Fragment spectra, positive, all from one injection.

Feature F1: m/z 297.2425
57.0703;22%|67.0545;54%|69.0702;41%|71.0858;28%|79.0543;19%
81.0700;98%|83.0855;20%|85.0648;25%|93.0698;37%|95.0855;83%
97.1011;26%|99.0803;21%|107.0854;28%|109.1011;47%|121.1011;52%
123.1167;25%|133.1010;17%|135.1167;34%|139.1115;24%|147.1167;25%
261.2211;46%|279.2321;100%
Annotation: Tentatively the lipid FA 18:1;O2 (C18H34O4, [M+H-H2O]+). Estimated probability 0.55. RT = 309 s.
Peak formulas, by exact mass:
57.0703: C4H9+
67.0545: C5H7+
69.0702: C5H9+
71.0858: C5H11+
79.0543: C6H7+
81.0700: C6H9+
83.0855: C6H11+
85.0648: C5H9O+
93.0698: C7H9+
95.0855: C7H11+
97.1011: C7H13+
99.0803: C6H11O+
107.0854: C8H11+
109.1011: C8H13+
123.1167: C9H15+
139.1115: C9H15O+
261.2211: C18H29O+ (loss of 2 H2O)
279.2321: C18H31O2+ (loss of H2O)

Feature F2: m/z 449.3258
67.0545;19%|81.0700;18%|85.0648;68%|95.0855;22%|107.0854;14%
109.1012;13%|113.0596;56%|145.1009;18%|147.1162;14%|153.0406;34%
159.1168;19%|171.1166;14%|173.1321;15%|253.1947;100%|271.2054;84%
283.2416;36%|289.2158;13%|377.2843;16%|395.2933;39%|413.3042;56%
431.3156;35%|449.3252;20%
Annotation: Best ion formula, uncertain: C27H45O5+. Estimated probability 0.59. RT = 315 s.
Peak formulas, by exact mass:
67.0545: C5H7+
81.0700: C6H9+
85.0648: C5H9O+
95.0855: C7H11+
107.0854: C8H11+
109.1012: C8H13+
113.0596: C6H9O2+
145.1009: C11H13+
159.1168: C12H15+
171.1166: C13H15+
173.1321: C13H17+
271.2054: C19H27O+
283.2416: C21H31+
289.2158: C19H29O2+
377.2843: C27H37O+ (loss of H8O4)
395.2933: C27H39O2+ (loss of 3 H2O)
413.3042: C27H41O3+ (loss of 2 H2O)
431.3156: C27H43O4+ (loss of H2O)
449.3252: C27H45O5+ (precursor)

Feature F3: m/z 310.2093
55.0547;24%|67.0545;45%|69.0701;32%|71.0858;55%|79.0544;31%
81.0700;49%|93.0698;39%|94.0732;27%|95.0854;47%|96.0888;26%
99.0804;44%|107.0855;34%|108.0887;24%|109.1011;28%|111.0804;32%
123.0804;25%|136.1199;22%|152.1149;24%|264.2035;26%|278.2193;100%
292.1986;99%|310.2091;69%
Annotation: Ion formula C18H29O4+; adduct and structure open. What was isolated is the M+1 isotope of that ion. Estimated probability 0.96. RT = 310 s

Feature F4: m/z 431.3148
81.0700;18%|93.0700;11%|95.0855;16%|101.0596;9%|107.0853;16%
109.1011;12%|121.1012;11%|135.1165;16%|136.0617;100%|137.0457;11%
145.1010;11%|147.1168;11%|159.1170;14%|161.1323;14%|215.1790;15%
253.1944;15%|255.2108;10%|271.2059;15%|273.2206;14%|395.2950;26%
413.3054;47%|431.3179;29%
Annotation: Ion formula C27H43O4+; adduct and structure open. Class: Steroids and steroid derivatives. Estimated probability 0.99. RT = 317 s.
Peak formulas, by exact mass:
81.0700: C6H9+
93.0700: C7H9+
95.0855: C7H11+
101.0596: C5H9O2+
107.0853: C8H11+
109.1011: C8H13+
145.1010: C11H13+
159.1170: C12H15+
161.1323: C12H17+
215.1790: C16H23+
253.1944: C19H25+
255.2108: C19H27+
271.2059: C19H27O+
273.2206: C19H29O+
395.2950: C27H39O2+ (loss of 2 H2O)
413.3054: C27H41O3+ (loss of H2O)
431.3179: C27H43O4+ (precursor)

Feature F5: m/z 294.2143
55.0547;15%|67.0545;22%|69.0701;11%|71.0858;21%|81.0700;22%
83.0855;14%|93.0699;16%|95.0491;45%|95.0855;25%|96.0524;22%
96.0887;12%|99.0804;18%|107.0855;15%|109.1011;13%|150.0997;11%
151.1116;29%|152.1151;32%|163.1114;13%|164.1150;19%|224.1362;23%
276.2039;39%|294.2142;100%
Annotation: Ion formula C18H29O3+; adduct and structure open. Class: Fatty Acyls. What was isolated is the M+1 isotope of that ion. Estimated probability 0.98. RT = 322 s

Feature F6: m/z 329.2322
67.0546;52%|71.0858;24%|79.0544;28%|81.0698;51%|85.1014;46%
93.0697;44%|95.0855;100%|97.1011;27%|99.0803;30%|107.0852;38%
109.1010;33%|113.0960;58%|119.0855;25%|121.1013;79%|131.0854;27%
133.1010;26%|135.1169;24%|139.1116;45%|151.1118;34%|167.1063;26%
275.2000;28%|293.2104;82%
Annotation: Tentatively the lipid FA 18:1;O4 (C18H34O6, [M+H-H2O]+). Estimated probability 0.59. RT = 321 s.
Peak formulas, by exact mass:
67.0546: C5H7+
71.0858: C5H11+
79.0544: C6H7+
81.0698: C6H9+
85.1014: C6H13+
93.0697: C7H9+
95.0855: C7H11+
97.1011: C7H13+
99.0803: C6H11O+
107.0852: C8H11+
109.1010: C8H13+
113.0960: C7H13O+
119.0855: C9H11+
131.0854: C10H11+
139.1116: C9H15O+
151.1118: C10H15O+
167.1063: C10H15O2+
275.2000: C18H27O2+ (loss of 3 H2O)
293.2104: C18H29O3+ (loss of 2 H2O)

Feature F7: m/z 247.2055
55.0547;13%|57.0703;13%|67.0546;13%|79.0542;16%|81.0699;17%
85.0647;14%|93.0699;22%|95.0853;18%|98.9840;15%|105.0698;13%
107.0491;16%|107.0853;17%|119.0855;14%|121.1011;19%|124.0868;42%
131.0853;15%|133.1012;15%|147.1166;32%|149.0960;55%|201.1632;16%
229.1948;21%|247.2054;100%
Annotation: Tentatively the lipid FA 17:3 (C17H28O2, [M+H-H2O]+). Estimated probability 0.51. RT = 313 s.
Peak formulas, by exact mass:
55.0547: C4H7+
57.0703: C4H9+
67.0546: C5H7+
79.0542: C6H7+
81.0699: C6H9+
85.0647: C5H9O+
93.0699: C7H9+
95.0853: C7H11+
105.0698: C8H9+
107.0491: C7H7O+
107.0853: C8H11+
119.0855: C9H11+
131.0853: C10H11+
149.0960: C10H13O+ (loss of C7H14)
201.1632: C15H21+ (loss of C2H6O)
229.1948: C17H25+ (loss of H2O)
247.2054: C17H27O+ (precursor)

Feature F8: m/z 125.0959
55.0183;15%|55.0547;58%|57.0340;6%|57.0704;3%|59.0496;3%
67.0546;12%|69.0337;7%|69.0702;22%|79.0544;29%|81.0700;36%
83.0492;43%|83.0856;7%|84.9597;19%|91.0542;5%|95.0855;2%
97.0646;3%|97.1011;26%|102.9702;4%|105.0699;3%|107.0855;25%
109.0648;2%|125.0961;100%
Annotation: Likely formula C8H12O ([M+H]+, ion C8H13O+). Estimated probability 0.79. RT = 311 s.
Peak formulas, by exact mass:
55.0183: C3H3O+ (loss of C5H10)
55.0547: C4H7+ (loss of C4H6O)
57.0340: C3H5O+ (loss of C5H8)
57.0704: C4H9+ (loss of C4H4O)
59.0496: C3H7O+ (loss of C5H6)
67.0546: C5H7+ (loss of C3H6O)
69.0337: C4H5O+ (loss of C4H8)
69.0702: C5H9+ (loss of C3H4O)
79.0544: C6H7+ (loss of C2H6O)
81.0700: C6H9+ (loss of C2H4O)
83.0492: C5H7O+ (loss of C3H6)
83.0856: C6H11+ (loss of C2H2O)
91.0542: C7H7+ (loss of CH6O)
97.0646: C6H9O+ (loss of C2H4)
97.1011: C7H13+ (loss of CO)
107.0855: C8H11+ (loss of H2O)
125.0961: C8H13O+ (precursor)

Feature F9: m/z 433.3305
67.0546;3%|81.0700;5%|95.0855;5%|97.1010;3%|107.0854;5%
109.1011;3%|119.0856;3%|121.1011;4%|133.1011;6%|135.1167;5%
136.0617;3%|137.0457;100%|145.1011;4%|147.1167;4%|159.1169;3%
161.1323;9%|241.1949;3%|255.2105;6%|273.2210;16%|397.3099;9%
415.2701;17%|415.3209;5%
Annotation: Ion formula C27H45O4+; adduct and structure open. Some main peaks are unassigned, so the spectrum may be mixed. RT = 319 s

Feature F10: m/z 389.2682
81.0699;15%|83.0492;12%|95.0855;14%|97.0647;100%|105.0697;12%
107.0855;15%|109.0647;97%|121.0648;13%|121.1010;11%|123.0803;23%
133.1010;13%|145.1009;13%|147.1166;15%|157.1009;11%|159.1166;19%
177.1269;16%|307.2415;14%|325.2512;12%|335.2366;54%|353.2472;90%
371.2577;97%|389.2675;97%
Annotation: Tentatively 12beta-Hydroxy-3-oxochol-4-en-24-oic Acid, CC(CCC(=O)O)C1CCC2C3CCC4=CC(=O)CCC4(C)C3CC(O)C12C or a related isomer (C24H36O4, [M+H]+). Class: Steroids and steroid derivatives. Estimated probability 0.51. RT = 316 s.
Peak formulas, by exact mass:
81.0699: C6H9+
83.0492: C5H7O+
95.0855: C7H11+
97.0647: C6H9O+
105.0697: C8H9+
107.0855: C8H11+
109.0647: C7H9O+
121.0648: C8H9O+
123.0803: C8H11O+
145.1009: C11H13+
157.1009: C12H13+
159.1166: C12H15+
177.1269: C12H17O+
307.2415: C23H31+ (loss of CH6O4)
335.2366: C24H31O+ (loss of 3 H2O)
353.2472: C24H33O2+ (loss of 2 H2O)
371.2577: C24H35O3+ (loss of H2O)
389.2675: C24H37O4+ (precursor)
Candidates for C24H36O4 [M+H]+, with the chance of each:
12beta-Hydroxy-3-oxochol-4-en-24-oic Acid, CC(CCC(=O)O)C1CCC2C3CCC4=CC(=O)CCC4(C)C3CC(O)C12C 34%
6beta-Hydroxy-3-oxochol-4-en-24-oic Acid, CC(CCC(=O)O)C1CCC2C3CC(O)C4=CC(=O)CCC4(C)C3CCC12C 5%
other 61%

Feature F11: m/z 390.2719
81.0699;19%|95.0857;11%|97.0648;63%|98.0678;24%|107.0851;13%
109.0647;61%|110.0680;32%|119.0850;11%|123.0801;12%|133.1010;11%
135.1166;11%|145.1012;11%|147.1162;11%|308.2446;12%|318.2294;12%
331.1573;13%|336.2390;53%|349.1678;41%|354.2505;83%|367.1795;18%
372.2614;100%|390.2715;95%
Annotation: Ion formula C24H37O4+; adduct and structure open. What was isolated is the M+1 isotope of that ion. RT = 317 s

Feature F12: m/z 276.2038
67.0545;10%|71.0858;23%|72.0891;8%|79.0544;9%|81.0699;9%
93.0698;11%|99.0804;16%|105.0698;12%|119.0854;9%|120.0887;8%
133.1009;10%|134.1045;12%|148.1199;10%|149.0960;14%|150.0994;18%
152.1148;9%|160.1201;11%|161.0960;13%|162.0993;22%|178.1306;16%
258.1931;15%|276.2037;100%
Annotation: Ion formula C18H27O2+; adduct and structure open. What was isolated is the M+1 isotope of that ion. Estimated probability 0.98. RT = 311 s

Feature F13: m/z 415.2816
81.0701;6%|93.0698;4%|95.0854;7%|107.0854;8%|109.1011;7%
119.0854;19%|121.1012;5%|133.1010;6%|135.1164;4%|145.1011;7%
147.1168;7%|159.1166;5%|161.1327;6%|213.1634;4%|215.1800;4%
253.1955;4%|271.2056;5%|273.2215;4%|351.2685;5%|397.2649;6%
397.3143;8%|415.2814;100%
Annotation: Fragments with one fitting formula: 161.1327 C12H17+, 159.1166 C12H15+, 145.1011 C11H13+, 119.0854 C9H11+, 109.1011 C8H13+, 107.0854 C8H11+, 95.0854 C7H11+, 93.0698 C7H9+, 81.0701 C6H9+. RT = 323 s

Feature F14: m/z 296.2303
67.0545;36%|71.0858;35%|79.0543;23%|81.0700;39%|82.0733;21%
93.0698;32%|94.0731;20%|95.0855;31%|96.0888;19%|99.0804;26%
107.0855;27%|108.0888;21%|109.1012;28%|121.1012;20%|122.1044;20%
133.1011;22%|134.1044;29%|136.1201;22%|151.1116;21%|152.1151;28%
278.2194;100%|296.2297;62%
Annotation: Ion formula C18H31O3+; adduct and structure open. What was isolated is the M+1 isotope of that ion. Estimated probability 0.98. RT = 320 s

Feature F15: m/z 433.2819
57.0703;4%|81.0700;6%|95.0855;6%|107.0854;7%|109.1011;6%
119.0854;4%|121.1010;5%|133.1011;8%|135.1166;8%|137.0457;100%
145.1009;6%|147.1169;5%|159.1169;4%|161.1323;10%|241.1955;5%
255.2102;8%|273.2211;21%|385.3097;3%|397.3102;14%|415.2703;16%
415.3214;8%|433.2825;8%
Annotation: Likely formula C23H36N4O4 ([M+H]+, ion C23H37N4O4+). This scan alone may not settle the call. Estimated probability 0.72. RT = 320 s.
Peak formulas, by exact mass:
57.0703: C4H9+
81.0700: C6H9+
95.0855: C7H11+
107.0854: C8H11+
109.1011: C8H13+
137.0457: C5H5N4O+
145.1009: C11H13+
159.1169: C12H15+
161.1323: C12H17+
241.1955: C18H25+
255.2102: C19H27+
273.2211: C19H29O+
415.2703: C23H35N4O3+ (loss of H2O)
433.2825: C23H37N4O4+ (precursor)

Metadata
Source given for the study: environmental samples
Acquired on: Q Exactive
Preparation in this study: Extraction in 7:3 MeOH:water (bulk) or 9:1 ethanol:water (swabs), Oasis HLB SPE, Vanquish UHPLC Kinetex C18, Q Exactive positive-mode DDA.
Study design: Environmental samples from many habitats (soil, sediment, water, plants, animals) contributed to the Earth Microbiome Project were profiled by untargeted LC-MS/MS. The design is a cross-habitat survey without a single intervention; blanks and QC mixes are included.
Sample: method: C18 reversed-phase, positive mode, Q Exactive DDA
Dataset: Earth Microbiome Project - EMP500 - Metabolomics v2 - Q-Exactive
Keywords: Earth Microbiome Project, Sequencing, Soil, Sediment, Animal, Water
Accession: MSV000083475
